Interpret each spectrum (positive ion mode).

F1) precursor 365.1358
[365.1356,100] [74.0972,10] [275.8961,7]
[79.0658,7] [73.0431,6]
Composition C20H22NaO5+; not identified further. Another ion of the same compound would help confirm this. It comes off at 607 s.

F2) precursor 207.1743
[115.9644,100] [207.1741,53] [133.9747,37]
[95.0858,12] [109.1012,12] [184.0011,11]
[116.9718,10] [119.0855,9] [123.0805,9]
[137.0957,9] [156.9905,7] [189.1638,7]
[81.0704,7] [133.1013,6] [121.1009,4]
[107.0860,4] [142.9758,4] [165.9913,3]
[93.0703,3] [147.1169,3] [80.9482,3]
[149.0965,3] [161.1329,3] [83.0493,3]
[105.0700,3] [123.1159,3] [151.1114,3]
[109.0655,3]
C14H23O+; most likely C14H22O as [M+H]+. No structure assigned. Much of the strong signal is not assigned to this ion. It comes off at 607 s.

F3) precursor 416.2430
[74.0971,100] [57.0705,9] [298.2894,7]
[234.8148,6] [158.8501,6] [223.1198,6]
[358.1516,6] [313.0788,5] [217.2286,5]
Formula: undetermined. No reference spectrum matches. It comes off at 608 s.

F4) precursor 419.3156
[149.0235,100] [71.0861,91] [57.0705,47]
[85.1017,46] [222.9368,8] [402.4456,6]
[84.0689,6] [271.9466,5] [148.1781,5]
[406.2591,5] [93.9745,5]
C26H43O4+; most likely C26H42O4 as [M+H]+. No structure assigned. It comes off at 613 s.
Chance of each structure for C26H42O4 [M+H]+: 0.30 Diisononyl phthalate, CC(C)CCCCCCOC(=O)c1ccccc1C(=O)OCCCCCCC(C)C; 0.05 Bis(3,5,5-trimethylhexyl) phthalate, CC(CCOC(=O)c1ccccc1C(=O)OCCC(C)CC(C)(C)C)CC(C)(C)C; 0.03 bis(2,4-dimethylheptyl) benzene-1,2-dicarboxylate, CCCC(C)CC(C)COC(=O)c1ccccc1C(=O)OCC(C)CC(C)CCC; 0.62 none of these
Fragment ions: 57.0705: C4H9+; 71.0861: C5H11+; 85.1017: C6H13+; 149.0235: C8H5O3+

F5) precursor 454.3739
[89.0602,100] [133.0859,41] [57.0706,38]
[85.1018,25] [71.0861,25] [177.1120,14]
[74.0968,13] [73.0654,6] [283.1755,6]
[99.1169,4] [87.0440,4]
Tentatively CCCCCCCCCCCOCCOCCOCCOCCOCCOCCO or a related isomer (C23H48O7, [M+NH4]+). It comes off at 614 s.
Chance of each structure for C23H48O7 [M+NH4]+: 0.67 CCCCCCCCCCCOCCOCCOCCOCCOCCOCCO; 0.33 none of these
Fragment ions: 57.0706: C4H9+; 71.0861: C5H11+; 73.0654: C4H9O+; 85.1018: C6H13+; 89.0602: C4H9O2+; 133.0859: C6H13O3+; 177.1120: C8H17O4+; 283.1755: C12H27O7+

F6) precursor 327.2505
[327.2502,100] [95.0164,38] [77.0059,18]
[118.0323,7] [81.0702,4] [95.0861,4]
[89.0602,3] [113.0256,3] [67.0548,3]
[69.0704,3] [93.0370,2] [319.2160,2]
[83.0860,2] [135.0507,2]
Composition C17H36NaO4+; not identified further. Another ion of the same compound would help confirm this. It comes off at 616 s.

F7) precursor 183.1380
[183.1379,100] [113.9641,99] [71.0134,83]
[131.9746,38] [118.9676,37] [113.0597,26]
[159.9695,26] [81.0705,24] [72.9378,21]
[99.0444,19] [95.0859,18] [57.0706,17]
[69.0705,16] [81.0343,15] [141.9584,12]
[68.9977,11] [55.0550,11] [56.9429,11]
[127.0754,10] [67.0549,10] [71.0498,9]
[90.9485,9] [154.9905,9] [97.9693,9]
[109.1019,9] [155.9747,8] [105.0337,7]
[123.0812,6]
C11H19O2+; most likely C11H18O2 as [M+H]+. No structure assigned. It comes off at 618 s.
Fragment ions: 55.0550: C4H7+; 57.0706: C4H9+; 67.0549: C5H7+; 68.9977: C3HO2+; 69.0705: C5H9+; 71.0134: C3H3O2+; 71.0498: C4H7O+; 81.0343: C5H5O+; 81.0705: C6H9+; 95.0859: C7H11+ loss of C4H8O2; 99.0444: C5H7O2+ loss of C6H12; 109.1019: C8H13+ loss of C3H6O2; 113.0597: C6H9O2+ loss of C5H10; 123.0812: C8H11O+ loss of C3H8O; 127.0754: C7H11O2+ loss of C4H8; 183.1379: precursor

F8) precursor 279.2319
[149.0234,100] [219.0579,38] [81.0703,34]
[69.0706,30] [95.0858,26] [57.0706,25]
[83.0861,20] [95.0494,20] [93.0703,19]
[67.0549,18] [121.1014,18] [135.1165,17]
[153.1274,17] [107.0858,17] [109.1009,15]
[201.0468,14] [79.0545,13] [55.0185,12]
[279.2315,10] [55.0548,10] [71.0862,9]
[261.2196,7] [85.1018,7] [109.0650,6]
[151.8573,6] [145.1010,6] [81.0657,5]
Composition C18H31O2+; not identified further. It comes off at 619 s.
Fragment ions: 55.0185: C3H3O+; 55.0548: C4H7+; 57.0706: C4H9+; 67.0549: C5H7+; 69.0706: C5H9+; 71.0862: C5H11+; 79.0545: C6H7+; 81.0703: C6H9+; 83.0861: C6H11+; 85.1018: C6H13+; 93.0703: C7H9+; 95.0494: C6H7O+; 95.0858: C7H11+; 107.0858: C8H11+; 109.0650: C7H9O+; 109.1009: C8H13+; 121.1014: C9H13+; 135.1165: C10H15+; 145.1010: C11H13+; 153.1274: C10H17O+; 279.2315: precursor

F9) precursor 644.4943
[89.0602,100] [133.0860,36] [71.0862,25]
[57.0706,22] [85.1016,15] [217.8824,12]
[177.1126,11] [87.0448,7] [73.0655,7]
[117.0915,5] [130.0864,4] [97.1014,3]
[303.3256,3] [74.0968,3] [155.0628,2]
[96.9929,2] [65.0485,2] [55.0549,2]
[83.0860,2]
Tentatively CCCCCCCCCCCCOCCOCCOCCOCCOCCOCCOCCOCCOCCOCCO or a related isomer (C32H66O11, [M+NH4]+). Likely class: Organooxygen compounds. It comes off at 625 s.
Chance of each structure for C32H66O11 [M+NH4]+: 0.53 CCCCCCCCCCCCOCCOCCOCCOCCOCCOCCOCCOCCOCCOCCO; 0.47 none of these
Fragment ions: 57.0706: C4H9+; 71.0862: C5H11+; 73.0655: C4H9O+; 85.1016: C6H13+; 87.0448: C4H7O2+; 89.0602: C4H9O2+; 117.0915: C6H13O2+; 133.0860: C6H13O3+; 177.1126: C8H17O4+

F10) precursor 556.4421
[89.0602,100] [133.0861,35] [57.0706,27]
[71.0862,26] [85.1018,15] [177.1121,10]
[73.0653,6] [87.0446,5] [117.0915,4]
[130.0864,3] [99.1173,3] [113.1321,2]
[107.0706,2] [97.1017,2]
[M+NH4]+ of C28H58O9; probably Octaethylene glycol monododecyl ether, CCCCCCCCCCCCOCCOCCOCCOCCOCCOCCOCCOCCO or a near isomer. It comes off at 627 s.
Chance of each structure for C28H58O9 [M+NH4]+: 0.74 Octaethylene glycol monododecyl ether, CCCCCCCCCCCCOCCOCCOCCOCCOCCOCCOCCOCCO; 0.26 none of these
Fragment ions: 57.0706: C4H9+; 71.0862: C5H11+; 73.0653: C4H9O+; 85.1018: C6H13+; 87.0446: C4H7O2+; 89.0602: C4H9O2+; 117.0915: C6H13O2+; 133.0861: C6H13O3+; 177.1121: C8H17O4+

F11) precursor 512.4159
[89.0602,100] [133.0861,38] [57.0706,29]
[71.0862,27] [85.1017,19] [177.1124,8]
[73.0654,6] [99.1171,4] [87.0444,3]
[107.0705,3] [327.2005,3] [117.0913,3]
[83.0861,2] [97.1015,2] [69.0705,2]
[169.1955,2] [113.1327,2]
Tentatively Dodecylheptaglycol, CCCCCCCCCCCCOCCOCCOCCOCCOCCOCCOCCO or a related isomer (C26H54O8, [M+NH4]+). It comes off at 628 s.
Chance of each structure for C26H54O8 [M+NH4]+: 0.54 Dodecylheptaglycol, CCCCCCCCCCCCOCCOCCOCCOCCOCCOCCOCCO; 0.46 none of these
Fragment ions: 57.0706: C4H9+; 71.0862: C5H11+; 73.0654: C4H9O+; 85.1017: C6H13+; 89.0602: C4H9O2+; 133.0861: C6H13O3+; 177.1124: C8H17O4+

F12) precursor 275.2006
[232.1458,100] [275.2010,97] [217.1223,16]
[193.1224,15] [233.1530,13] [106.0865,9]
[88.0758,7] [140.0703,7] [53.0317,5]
Ion formula probably C18H27O2+. It comes off at 629 s.
Fragment ions: 193.1224: C12H17O2+ loss of C6H10; 217.1223: C14H17O2+ loss of C4H10; 232.1458: C15H20O2+•; 275.2010: precursor

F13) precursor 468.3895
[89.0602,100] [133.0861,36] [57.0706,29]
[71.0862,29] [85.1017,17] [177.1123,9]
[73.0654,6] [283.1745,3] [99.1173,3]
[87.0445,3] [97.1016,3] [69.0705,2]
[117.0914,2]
Tentatively Hexaethylene glycol monododecyl ether, CCCCCCCCCCCCOCCOCCOCCOCCOCCOCCO or a related isomer (C24H50O7, [M+NH4]+). It comes off at 629 s.
Chance of each structure for C24H50O7 [M+NH4]+: 0.57 Hexaethylene glycol monododecyl ether, CCCCCCCCCCCCOCCOCCOCCOCCOCCOCCO; 0.43 none of these
Fragment ions: 57.0706: C4H9+; 71.0862: C5H11+; 73.0654: C4H9O+; 85.1017: C6H13+

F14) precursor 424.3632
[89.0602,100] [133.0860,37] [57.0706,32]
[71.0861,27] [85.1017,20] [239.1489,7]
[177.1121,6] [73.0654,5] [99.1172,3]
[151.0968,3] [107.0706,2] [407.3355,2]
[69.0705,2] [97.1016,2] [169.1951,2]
Tentatively Laureth-5, CCCCCCCCCCCCOCCOCCOCCOCCOCCO or a related isomer (C22H46O6, [M+NH4]+). It comes off at 630 s.
Chance of each structure for C22H46O6 [M+NH4]+: 0.69 Laureth-5, CCCCCCCCCCCCOCCOCCOCCOCCOCCO; 0.07 CCCCCC(C)CCCCCOCCOCCOCCOCCOCCO; 0.06 CCCCCCCCC(C)CCOCCOCCOCCOCCOCCO; 0.03 CCCCCCC(C)CCCCOCCOCCOCCOCCOCCO; 0.15 none of these
Fragment ions: 57.0706: C4H9+; 71.0861: C5H11+; 73.0654: C4H9O+; 85.1017: C6H13+; 239.1489: C10H23O6+

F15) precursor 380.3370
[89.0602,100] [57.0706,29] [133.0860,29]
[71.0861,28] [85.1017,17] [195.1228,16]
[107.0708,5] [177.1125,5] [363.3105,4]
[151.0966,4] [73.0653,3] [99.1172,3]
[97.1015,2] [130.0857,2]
[M+NH4]+ of C20H42O5; probably 3,6,9,12-Tetraoxatetracosan-1-ol, CCCCCCCCCCCCOCCOCCOCCOCCO or a near isomer. It comes off at 631 s.
Chance of each structure for C20H42O5 [M+NH4]+: 0.81 3,6,9,12-Tetraoxatetracosan-1-ol, CCCCCCCCCCCCOCCOCCOCCOCCO; 0.05 2-[2-[2-[2-(5-methylundecoxy)ethoxy]ethoxy]ethoxy]ethanol, CCCCCCC(C)CCCCOCCOCCOCCOCCO; 0.14 none of these
Fragment ions: 57.0706: C4H9+; 71.0861: C5H11+; 85.1017: C6H13+; 107.0708: C4H11O3+; 195.1228: C8H19O5+; 363.3105: C20H43O5+ loss of NH3

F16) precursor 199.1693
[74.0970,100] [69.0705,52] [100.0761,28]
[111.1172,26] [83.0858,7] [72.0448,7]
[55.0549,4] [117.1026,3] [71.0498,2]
Composition C12H23O2+; not identified further. Much of the strong signal is not assigned to this ion. It comes off at 632 s.

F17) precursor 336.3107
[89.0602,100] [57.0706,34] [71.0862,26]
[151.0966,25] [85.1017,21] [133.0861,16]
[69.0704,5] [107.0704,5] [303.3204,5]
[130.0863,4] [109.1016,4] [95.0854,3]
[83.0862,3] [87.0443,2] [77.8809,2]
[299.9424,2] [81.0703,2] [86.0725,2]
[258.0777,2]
[M+NH4]+ of C18H38O4; probably Triethylene Glycol Monododecyl Ether, CCCCCCCCCCCCOCCOCCOCCO or a near isomer. It comes off at 632 s.
Chance of each structure for C18H38O4 [M+NH4]+: 0.78 Triethylene Glycol Monododecyl Ether, CCCCCCCCCCCCOCCOCCOCCO; 0.03 2-[2-[2-(10-methylundecoxy)ethoxy]ethoxy]ethanol, CC(C)CCCCCCCCCOCCOCCOCCO; 0.19 none of these
Fragment ions: 57.0706: C4H9+; 69.0704: C5H9+; 71.0862: C5H11+; 85.1017: C6H13+; 107.0704: C4H11O3+; 151.0966: C6H15O4+

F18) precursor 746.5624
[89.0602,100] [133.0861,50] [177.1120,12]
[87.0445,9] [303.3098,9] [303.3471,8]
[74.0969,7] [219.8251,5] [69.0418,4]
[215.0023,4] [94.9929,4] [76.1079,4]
C37H80NO13+; most likely C37H76O13 as [M+NH4]+. No structure assigned. It comes off at 633 s.
Chance of each structure for C37H76O13 [M+NH4]+: 0.46 CCCCCCCCCCCCCOCCOCCOCCOCCOCCOCCOCCOCCOCCOCCOCCOCCO; 0.04 CC(C)CCCCCCCCCCOCCOCCOCCOCCOCCOCCOCCOCCOCCOCCOCCOCCO; 0.50 none of these
Fragment ions: 87.0445: C4H7O2+; 89.0602: C4H9O2+; 133.0861: C6H13O3+; 177.1120: C8H17O4+

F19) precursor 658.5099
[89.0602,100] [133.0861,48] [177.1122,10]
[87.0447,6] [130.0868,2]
C33H72NO11+; most likely C33H68O11 as [M+NH4]+. No structure assigned. It comes off at 633 s.
Chance of each structure for C33H68O11 [M+NH4]+: 0.23 C13-Alcohol-10-ethoxylate, CCCCCCCCCCCCCOCCOCCOCCOCCOCCOCCOCCOCCOCCOCCO; 0.20 CCCCCCCCCCCC(C)OCCOCCOCCOCCOCCOCCOCCOCCOCCOCCO; 0.05 CC(C)CCCCCCCCCCOCCOCCOCCOCCOCCOCCOCCOCCOCCOCCO; 0.52 none of these
Fragment ions: 87.0447: C4H7O2+; 89.0602: C4H9O2+; 133.0861: C6H13O3+; 177.1122: C8H17O4+

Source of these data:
Instrument: Q Exactive HF
Study design: Non-targeted LC-MS/MS of dissolved organic matter from kelp forest seawater (solid phase extracts) and of algal extracts from two sites. Water was sampled at benthos and mid-water positions along a series of numbered positions.
Run type: blank
Title: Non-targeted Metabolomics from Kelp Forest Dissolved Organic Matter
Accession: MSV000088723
